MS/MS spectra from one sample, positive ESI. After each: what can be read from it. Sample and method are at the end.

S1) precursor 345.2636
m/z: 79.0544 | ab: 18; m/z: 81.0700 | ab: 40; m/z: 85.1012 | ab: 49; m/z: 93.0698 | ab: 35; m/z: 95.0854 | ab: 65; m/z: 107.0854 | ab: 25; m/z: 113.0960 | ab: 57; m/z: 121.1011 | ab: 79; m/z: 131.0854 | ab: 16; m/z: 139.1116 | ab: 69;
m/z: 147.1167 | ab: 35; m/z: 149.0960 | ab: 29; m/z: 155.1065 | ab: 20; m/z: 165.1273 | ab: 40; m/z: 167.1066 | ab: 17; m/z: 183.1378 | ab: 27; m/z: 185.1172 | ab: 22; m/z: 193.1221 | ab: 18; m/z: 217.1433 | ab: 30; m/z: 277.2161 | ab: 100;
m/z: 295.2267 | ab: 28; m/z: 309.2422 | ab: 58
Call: A weak lead: FA 18:1;O3 methyl ester, C19H36O5, [M+H]+. Eluted at 609 s.
Assigned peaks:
- 79.0544 C6H7+
- 81.0700 C6H9+
- 85.1012 C6H13+
- 93.0698 C7H9+
- 95.0854 C7H11+
- 107.0854 C8H11+
- 113.0960 C7H13O+
- 121.1011 C9H13+
- 131.0854 C10H11+
- 139.1116 C9H15O+
- 147.1167 C11H15+
- 149.0960 C10H13O+
- 155.1065 C9H15O2+
- 165.1273 C11H17O+
- 167.1066 C10H15O2+
- 183.1378 C11H19O2+
- 185.1172 C10H17O3+
- 217.1433 C11H21O4+
- 277.2161 C18H29O2+ (loss of CH8O3)
- 295.2267 C18H31O3+ (loss of CH6O2)
- 309.2422 C19H33O3+ (loss of 2 H2O)

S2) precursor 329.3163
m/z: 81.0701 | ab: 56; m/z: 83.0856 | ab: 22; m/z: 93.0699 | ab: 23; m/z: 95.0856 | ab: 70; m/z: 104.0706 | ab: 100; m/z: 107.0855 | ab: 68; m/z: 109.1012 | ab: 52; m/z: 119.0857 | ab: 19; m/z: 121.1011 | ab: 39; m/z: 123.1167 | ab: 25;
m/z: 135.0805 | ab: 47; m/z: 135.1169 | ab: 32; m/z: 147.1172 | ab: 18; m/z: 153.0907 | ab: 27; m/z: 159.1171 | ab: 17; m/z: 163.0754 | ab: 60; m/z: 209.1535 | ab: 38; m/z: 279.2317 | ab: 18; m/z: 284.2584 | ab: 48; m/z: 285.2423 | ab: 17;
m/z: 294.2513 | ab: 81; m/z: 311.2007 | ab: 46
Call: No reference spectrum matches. Formula: undetermined. Losses from the precursor: C2H7N to 284.2584. By mass alone: 123.1167 C9H15+, 121.1011 C9H13+, 119.0857 C9H11+, 109.1012 C8H13+, 107.0855 C8H11+, 104.0706 C4H10NO2+, 95.0856 C7H11+, 93.0699 C7H9+, 83.0856 C6H11+, 81.0701 C6H9+. Eluted at 622 s.

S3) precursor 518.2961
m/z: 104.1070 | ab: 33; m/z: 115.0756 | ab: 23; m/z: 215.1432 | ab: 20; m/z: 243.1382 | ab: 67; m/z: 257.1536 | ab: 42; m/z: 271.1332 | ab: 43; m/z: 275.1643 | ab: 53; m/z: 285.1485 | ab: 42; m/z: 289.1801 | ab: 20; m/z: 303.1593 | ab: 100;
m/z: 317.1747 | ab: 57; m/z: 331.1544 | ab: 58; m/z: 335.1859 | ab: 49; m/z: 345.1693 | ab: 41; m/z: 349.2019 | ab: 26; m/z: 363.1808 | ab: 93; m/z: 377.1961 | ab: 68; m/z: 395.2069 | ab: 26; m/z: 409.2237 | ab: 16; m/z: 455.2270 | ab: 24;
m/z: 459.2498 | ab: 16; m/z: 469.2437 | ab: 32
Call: Tentative composition C25H44NO10+. Much of the strong signal is not assigned to this ion. Eluted at 620 s.

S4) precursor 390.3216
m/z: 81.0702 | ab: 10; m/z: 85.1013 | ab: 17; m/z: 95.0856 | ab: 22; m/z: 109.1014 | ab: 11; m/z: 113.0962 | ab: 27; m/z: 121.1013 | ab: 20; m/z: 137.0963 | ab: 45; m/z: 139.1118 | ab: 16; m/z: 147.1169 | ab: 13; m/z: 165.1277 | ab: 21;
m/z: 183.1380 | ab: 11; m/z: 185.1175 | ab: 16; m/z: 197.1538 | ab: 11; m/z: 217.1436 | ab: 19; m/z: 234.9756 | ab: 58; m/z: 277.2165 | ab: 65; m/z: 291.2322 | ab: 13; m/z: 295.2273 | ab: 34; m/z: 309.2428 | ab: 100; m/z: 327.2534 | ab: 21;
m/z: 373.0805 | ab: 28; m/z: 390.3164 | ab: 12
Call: Tentative composition C21H44NO5+. Eluted at 610 s.
Assigned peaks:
- 81.0702 C6H9+
- 85.1013 C6H13+
- 95.0856 C7H11+
- 109.1014 C8H13+
- 113.0962 C7H13O+
- 121.1013 C9H13+
- 137.0963 C9H13O+
- 139.1118 C9H15O+
- 147.1169 C11H15+
- 165.1277 C11H17O+
- 183.1380 C11H19O2+
- 185.1175 C10H17O3+
- 197.1538 C12H21O2+
- 217.1436 C11H21O4+
- 277.2165 C18H29O2+
- 291.2322 C19H31O2+ (loss of C2H13NO3)
- 295.2273 C18H31O3+ (loss of C3H13NO2)
- 309.2428 C19H33O3+ (loss of C2H11NO2)
- 327.2534 C19H35O4+ (loss of C2H9NO)

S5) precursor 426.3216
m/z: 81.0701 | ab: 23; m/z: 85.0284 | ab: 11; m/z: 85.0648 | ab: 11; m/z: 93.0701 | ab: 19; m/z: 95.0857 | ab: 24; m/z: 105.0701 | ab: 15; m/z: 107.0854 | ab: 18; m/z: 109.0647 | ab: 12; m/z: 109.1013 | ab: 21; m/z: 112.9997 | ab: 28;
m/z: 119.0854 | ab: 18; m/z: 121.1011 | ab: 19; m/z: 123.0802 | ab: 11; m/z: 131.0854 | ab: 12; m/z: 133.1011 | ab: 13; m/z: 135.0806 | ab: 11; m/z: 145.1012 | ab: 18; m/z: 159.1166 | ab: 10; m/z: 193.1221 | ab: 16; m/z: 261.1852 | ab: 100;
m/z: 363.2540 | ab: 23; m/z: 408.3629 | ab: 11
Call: Likely formula C24H40O5 ([M+NH4]+, ion C24H44NO5+). A better scan would help confirm this. Eluted at 614 s.
Assigned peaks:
- 81.0701 C6H9+
- 85.0284 C4H5O2+
- 85.0648 C5H9O+
- 93.0701 C7H9+
- 95.0857 C7H11+
- 105.0701 C8H9+
- 107.0854 C8H11+
- 109.0647 C7H9O+
- 109.1013 C8H13+
- 119.0854 C9H11+
- 121.1011 C9H13+
- 123.0802 C8H11O+
- 131.0854 C10H11+
- 133.1011 C10H13+
- 135.0806 C9H11O+
- 145.1012 C11H13+
- 159.1166 C12H15+
- 193.1221 C12H17O2+
- 363.2540 C22H35O4+ (loss of C2H9NO)

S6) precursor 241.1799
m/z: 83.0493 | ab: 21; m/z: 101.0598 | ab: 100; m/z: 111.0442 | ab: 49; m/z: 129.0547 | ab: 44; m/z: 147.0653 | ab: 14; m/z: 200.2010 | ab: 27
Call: [M+H-H2O]+ of C14H26O4; best candidate, uncertain: dibutyladipate, CCCCOC(=O)CCCCC(=O)OCCCC. Eluted at 610 s.
Assigned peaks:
- 83.0493 C5H7O+
- 101.0598 C5H9O2+
- 111.0442 C6H7O2+
- 129.0547 C6H9O3+
Ranked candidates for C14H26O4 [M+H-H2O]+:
- dibutyladipate, CCCCOC(=O)CCCCC(=O)OCCCC (0.52)
- Diisobutyl adipate, CC(C)COC(=O)CCCCC(=O)OCC(C)C (0.10)
- 6-octoxy-6-oxohexanoic acid, CCCCCCCCOC(=O)CCCCC(=O)O (0.05)
- Mono(2-ethylhexyl) adipate, CCCCC(CC)COC(=O)CCCCC(=O)O (0.05)
- other (0.28)

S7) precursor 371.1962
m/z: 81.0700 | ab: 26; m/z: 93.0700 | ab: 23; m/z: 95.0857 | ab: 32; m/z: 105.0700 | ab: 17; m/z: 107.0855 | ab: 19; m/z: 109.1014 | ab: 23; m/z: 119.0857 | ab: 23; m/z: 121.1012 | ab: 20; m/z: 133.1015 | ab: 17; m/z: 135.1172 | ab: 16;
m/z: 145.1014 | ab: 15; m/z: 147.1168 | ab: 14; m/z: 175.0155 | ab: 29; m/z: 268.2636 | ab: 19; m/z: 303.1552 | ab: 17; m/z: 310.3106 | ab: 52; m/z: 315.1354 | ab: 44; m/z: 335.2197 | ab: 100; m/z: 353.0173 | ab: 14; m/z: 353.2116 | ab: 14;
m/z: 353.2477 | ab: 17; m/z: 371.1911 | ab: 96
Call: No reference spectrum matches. Formula: undetermined. Losses from the precursor: HCl to 335.2197. By mass alone: 147.1168 C11H15+, 145.1014 C11H13+, 135.1172 C10H15+, 133.1015 C10H13+, 121.1012 C9H13+, 119.0857 C9H11+, 109.1014 C8H13+, 107.0855 C8H11+, 105.0700 C8H9+, 95.0857 C7H11+, 93.0700 C7H9+, 81.0700 C6H9+. Eluted at 613 s.

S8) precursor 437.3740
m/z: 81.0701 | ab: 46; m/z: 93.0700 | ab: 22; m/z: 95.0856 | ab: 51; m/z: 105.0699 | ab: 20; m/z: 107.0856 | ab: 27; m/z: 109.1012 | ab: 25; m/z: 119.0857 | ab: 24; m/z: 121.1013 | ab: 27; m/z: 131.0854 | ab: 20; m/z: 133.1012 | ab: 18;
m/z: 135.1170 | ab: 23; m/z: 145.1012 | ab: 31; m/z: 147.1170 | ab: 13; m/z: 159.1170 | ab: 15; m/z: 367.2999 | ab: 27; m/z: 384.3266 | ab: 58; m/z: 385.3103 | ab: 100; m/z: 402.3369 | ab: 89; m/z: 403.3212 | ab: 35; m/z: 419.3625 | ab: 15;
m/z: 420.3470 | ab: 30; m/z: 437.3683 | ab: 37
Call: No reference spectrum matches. Ranked ion formulas (unconfirmed): C26H49N2O3+, score 0.97. Top candidate: [M+H]+ of C26H48N2O3. Assuming C26H49N2O3+: fragment formulas: 420.3470 C26H46NO3+, 419.3625 C26H47N2O2+, 402.3369 C26H44NO2+, 384.3266 C26H42NO+, 159.1170 C12H15+, 147.1170 C11H15+, 145.1012 C11H13+, 135.1170 C10H15+, 133.1012 C10H13+, 131.0854 C10H11+, 121.1013 C9H13+, 119.0857 C9H11+, 109.1012 C8H13+, 107.0856 C8H11+, 105.0699 C8H9+, 95.0856 C7H11+, 93.0700 C7H9+, 81.0701 C6H9+. Losses from the precursor: NH3 to 420.3470, H2O to 419.3625, H2O + NH3 to 402.3369. Eluted at 618 s.

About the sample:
Source given for the study: environmental samples
Instrument: Q Exactive
Preparation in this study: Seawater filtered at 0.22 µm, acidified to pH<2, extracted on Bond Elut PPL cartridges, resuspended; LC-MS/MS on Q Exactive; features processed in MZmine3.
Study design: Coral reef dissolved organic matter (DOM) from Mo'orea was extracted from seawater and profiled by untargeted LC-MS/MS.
Setting: coral reef, Mo'orea
Material: seawater DOM (PPL extract)
Method: Q Exactive LC-MS/MS, PPL extract
Data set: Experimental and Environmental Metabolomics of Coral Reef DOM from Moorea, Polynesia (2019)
